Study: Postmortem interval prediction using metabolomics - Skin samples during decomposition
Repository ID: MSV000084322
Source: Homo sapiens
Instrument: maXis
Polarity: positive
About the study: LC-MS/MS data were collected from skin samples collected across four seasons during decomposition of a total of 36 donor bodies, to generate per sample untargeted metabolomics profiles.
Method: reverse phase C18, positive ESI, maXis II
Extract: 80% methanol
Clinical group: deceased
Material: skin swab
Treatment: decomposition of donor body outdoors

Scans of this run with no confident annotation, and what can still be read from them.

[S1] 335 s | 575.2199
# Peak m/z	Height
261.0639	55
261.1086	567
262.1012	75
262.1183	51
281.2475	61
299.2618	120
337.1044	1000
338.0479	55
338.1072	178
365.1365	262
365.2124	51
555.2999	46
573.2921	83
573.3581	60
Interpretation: Tentative composition C31H36NaO9+. Confidence 0.60.

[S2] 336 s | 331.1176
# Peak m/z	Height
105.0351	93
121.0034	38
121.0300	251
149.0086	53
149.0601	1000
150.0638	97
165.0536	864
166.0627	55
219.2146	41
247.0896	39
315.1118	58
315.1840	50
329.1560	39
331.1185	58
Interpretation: Ion C18H19O6+, likely [M+H]+ of C18H18O6; structure open. Likely class: Benzene and substituted derivatives. This scan alone may not settle the call. Confidence 0.92.
Structure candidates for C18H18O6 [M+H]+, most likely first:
  O=C(OCCOCCOC(=O)c1ccc(O)cc1)c1ccccc1 (in silico) (0.07)
  O=C(OCCOCCOC(=O)c1ccccc1O)c1ccccc1 (in silico) (0.04)
  not listed (0.89)

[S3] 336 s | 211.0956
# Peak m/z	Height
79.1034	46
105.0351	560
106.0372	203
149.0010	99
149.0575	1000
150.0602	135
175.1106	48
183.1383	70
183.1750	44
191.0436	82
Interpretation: Ion formula C11H15O4+; adduct and structure open. This scan alone may not settle the call. Some main peaks are unassigned, so the spectrum may be mixed.

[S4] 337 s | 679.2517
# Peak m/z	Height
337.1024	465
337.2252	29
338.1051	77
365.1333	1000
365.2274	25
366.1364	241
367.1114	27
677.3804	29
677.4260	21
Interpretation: Ion C38H40NaO10+, likely [2M+Na]+ of C19H20O5; structure open. Another ion of the same compound would help confirm this. Confidence 0.83.

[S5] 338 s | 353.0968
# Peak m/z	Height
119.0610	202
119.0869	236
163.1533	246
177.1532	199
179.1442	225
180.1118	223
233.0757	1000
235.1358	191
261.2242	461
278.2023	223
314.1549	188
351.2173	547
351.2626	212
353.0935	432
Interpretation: Tentative composition C18H18NaO6+. This scan alone may not settle the call. Some main peaks are unassigned, so the spectrum may be mixed.

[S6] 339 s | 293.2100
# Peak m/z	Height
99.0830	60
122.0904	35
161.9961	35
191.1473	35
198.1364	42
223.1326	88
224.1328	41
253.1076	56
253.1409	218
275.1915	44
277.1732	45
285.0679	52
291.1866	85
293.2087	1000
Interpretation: Tentative composition C18H29O3+. This scan alone may not settle the call.

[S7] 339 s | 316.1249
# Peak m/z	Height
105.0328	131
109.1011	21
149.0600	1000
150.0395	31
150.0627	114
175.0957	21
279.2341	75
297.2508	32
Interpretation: [M+H]+ of C18H18O5; best candidate, uncertain: Diethylene glycol dibenzoate, O=C(OCCOCCOC(=O)c1ccccc1)c1ccccc1. The selected precursor is its M+1 isotope peak. Confidence 0.63.

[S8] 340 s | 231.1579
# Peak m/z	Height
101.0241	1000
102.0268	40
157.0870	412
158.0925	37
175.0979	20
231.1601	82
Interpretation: Fragments: 157.0870 C8H13O3+, 101.0241 C4H5O3+. Likely Dibutyl succinate, CCCCOC(=O)CCC(=O)OCCCC (C12H22O4, [M+H]+). Likely class: Fatty Acyls. Confidence 0.82.
Structure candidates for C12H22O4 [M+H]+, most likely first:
  Dibutyl succinate, CCCCOC(=O)CCC(=O)OCCCC (0.82)
  not listed (0.18)

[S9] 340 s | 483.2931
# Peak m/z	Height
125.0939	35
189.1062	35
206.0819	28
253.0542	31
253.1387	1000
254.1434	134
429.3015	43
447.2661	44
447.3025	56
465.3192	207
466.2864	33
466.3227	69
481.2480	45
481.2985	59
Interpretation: Tentative composition C24H44NaO8+. This scan alone may not settle the call. Confidence 0.78.

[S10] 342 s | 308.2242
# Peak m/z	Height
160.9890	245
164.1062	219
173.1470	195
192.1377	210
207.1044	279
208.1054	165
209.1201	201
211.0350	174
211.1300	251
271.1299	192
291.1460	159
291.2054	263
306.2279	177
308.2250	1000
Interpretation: Tentative composition C18H30NO3+. This scan alone may not settle the call. Some main peaks are unassigned, so the spectrum may be mixed.

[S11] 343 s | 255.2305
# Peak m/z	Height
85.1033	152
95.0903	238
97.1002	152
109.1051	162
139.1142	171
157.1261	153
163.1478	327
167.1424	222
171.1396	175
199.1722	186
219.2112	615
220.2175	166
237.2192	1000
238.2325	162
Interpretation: Mass differences fit H2O to 237.2192, 2 H2O to 219.2112. Peaks explained: 237.2192 C16H29O+, 219.2112 C16H27+, 171.1396 C10H19O2+, 167.1424 C11H19O+, 97.1002 C7H13+. Ion formula C16H31O2+; adduct and structure open.

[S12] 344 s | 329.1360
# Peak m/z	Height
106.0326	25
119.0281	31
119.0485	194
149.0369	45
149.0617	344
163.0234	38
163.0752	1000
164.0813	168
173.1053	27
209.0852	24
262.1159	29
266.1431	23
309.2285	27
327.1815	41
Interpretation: Tentative composition C19H21O5+. This scan alone may not settle the call. Confidence 0.82.

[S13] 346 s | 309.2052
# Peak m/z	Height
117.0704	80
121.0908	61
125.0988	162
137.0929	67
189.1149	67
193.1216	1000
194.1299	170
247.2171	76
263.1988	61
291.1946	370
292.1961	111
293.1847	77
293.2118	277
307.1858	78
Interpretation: Mass differences fit H2O to 291.1946. Assigned ions: 291.1946 C18H27O3+, 193.1216 C12H17O2+. Tentatively the lipid FA 18:4;O2 (C18H28O4, [M+H]+). Confidence 0.63.

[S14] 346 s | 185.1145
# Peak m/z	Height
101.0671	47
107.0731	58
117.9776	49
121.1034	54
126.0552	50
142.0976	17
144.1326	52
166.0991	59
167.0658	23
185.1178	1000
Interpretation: Tentative composition C10H17O3+. This scan alone may not settle the call.

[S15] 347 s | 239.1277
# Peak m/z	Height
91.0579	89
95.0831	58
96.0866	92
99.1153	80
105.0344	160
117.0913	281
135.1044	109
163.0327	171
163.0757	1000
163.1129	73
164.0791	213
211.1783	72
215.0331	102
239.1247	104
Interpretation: Ion C13H19O4+, likely [M+H]+ of C13H18O4; structure open. This scan alone may not settle the call. Confidence 0.84.
Structure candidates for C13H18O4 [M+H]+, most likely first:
  1-(2-hydroxypropoxy)propan-2-yl benzoate, CC(O)COCC(C)OC(=O)c1ccccc1 (0.29)
  1-(1-hydroxypropan-2-yloxy)propan-2-yl benzoate, CC(CO)OCC(C)OC(=O)c1ccccc1 (0.06)
  not listed (0.65)

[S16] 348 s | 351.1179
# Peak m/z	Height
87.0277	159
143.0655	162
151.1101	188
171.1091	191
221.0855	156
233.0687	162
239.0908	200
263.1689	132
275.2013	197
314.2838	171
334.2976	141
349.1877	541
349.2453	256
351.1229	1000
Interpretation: Tentative composition C19H20NaO5+. Another ion of the same compound would help confirm this.

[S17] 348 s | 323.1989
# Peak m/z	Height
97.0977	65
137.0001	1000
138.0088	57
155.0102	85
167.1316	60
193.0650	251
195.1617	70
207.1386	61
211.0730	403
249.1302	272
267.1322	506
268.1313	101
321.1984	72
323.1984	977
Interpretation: [M+H]+ of C15H31O5P; best candidate, uncertain: butyl 3-dibutoxyphosphorylpropanoate, CCCCOC(=O)CCP(=O)(OCCCC)OCCCC. This scan alone may not settle the call. Confidence 0.66.
Structure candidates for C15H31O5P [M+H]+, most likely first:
  butyl 3-dibutoxyphosphorylpropanoate, CCCCOC(=O)CCP(=O)(OCCCC)OCCCC (0.66)
  not listed (0.34)

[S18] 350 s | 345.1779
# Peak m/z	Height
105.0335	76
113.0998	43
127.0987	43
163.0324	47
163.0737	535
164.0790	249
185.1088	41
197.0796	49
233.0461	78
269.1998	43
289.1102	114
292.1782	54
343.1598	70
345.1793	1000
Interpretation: Tentative composition C19H25N2O4+. This scan alone may not settle the call. Confidence 0.79.

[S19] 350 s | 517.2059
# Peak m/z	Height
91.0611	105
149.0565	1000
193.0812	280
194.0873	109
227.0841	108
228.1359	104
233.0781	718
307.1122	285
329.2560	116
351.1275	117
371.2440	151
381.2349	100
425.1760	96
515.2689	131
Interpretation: Tentative composition C27H33O10+. This scan alone may not settle the call. Some main peaks are unassigned, so the spectrum may be mixed.

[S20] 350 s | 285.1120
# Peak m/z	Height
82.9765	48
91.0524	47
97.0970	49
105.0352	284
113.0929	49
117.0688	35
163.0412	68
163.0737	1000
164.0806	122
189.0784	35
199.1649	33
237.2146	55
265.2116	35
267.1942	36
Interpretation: Ion C17H17O4+, likely [M+H]+ of C17H16O4; structure open. This scan alone may not settle the call. Confidence 0.81.
Structure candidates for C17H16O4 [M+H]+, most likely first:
  CC(COC(=O)c1ccccc1)OC(=O)c1ccccc1 (0.35)
  3-benzoyloxypropyl benzoate, O=C(OCCCOC(=O)c1ccccc1)c1ccccc1 (0.07)
  not listed (0.58)

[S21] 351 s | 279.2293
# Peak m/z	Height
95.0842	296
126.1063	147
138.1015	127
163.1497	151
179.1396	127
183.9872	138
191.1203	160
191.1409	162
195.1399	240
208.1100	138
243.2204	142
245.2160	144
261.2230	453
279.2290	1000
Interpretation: Ion formula C18H31O2+; adduct and structure open. This scan alone may not settle the call.

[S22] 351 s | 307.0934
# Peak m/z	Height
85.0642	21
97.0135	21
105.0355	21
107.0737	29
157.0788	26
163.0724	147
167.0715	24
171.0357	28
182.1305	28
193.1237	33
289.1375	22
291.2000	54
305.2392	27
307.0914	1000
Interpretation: Tentative composition C17H16NaO4+. This scan alone may not settle the call.

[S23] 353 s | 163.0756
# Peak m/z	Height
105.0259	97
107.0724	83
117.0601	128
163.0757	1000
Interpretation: Ion formula C10H11O2+; adduct and structure open. This scan alone may not settle the call.

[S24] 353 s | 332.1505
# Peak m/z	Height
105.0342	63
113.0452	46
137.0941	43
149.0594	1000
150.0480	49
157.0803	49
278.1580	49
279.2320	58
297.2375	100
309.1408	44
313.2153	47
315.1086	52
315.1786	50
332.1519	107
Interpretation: Diethylene glycol dibenzoate, O=C(OCCOCCOC(=O)c1ccccc1)c1ccccc1; C18H18O5, [M+NH4]+. No standard was run. This scan alone may not settle the call. Confidence 0.91.
Structure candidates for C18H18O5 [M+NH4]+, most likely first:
  Diethylene glycol dibenzoate, O=C(OCCOCCOC(=O)c1ccccc1)c1ccccc1 (0.91)
  not listed (0.09)

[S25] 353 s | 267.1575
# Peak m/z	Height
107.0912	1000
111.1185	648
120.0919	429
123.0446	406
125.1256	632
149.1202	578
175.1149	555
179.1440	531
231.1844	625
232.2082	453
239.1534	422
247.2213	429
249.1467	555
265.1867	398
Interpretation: Mass differences fit H2O to 249.1467. Small ions: 111.1185 C8H15+.

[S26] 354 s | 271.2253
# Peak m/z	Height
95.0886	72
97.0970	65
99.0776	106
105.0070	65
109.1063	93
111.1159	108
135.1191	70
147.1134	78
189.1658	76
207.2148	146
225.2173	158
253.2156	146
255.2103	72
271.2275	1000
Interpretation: Mass differences fit H2O to 253.2156. Main product ions: 253.2156 C16H29O2+, 189.1658 C14H21+, 111.1159 C8H15+. Tentative composition C16H31O3+.

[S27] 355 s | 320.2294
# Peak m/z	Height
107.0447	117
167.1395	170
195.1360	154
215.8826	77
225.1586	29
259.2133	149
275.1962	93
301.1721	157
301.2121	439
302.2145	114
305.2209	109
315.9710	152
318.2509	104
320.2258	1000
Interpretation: Tentative composition C20H31O3+. The selected precursor is its M+1 isotope peak.

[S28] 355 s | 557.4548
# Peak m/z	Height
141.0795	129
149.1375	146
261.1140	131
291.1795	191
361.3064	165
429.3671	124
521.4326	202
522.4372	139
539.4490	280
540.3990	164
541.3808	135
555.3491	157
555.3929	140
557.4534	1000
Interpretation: Mass differences fit H2O to 539.4490, 2 H2O to 521.4326. Fragment formulas: 539.4490 C36H59O3+, 521.4326 C36H57O2+. Tentative composition C36H61O4+.

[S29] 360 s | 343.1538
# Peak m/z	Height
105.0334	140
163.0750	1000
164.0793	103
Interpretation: Fragment formulas: 163.0750 C10H11O2+, 105.0334 C7H5O+. [M+H]+ of C20H22O5; best candidate, uncertain: Di(propylene glycol) dibenzoate, CC(COCC(C)OC(=O)c1ccccc1)OC(=O)c1ccccc1. Confidence 0.61.
Structure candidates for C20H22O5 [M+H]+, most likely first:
  Di(propylene glycol) dibenzoate, CC(COCC(C)OC(=O)c1ccccc1)OC(=O)c1ccccc1 (0.61)
  2-(2-benzoyloxypropoxy)propyl benzoate, CC(COC(=O)c1ccccc1)OCC(C)OC(=O)c1ccccc1 (0.11)
  3-(3-benzoyloxypropoxy)propyl benzoate, O=C(OCCCOCCCOC(=O)c1ccccc1)c1ccccc1 (0.10)
  2-(1-benzoyloxypropan-2-yloxy)propyl benzoate, CC(COC(=O)c1ccccc1)OC(C)COC(=O)c1ccccc1 (0.09)
  not listed (0.09)
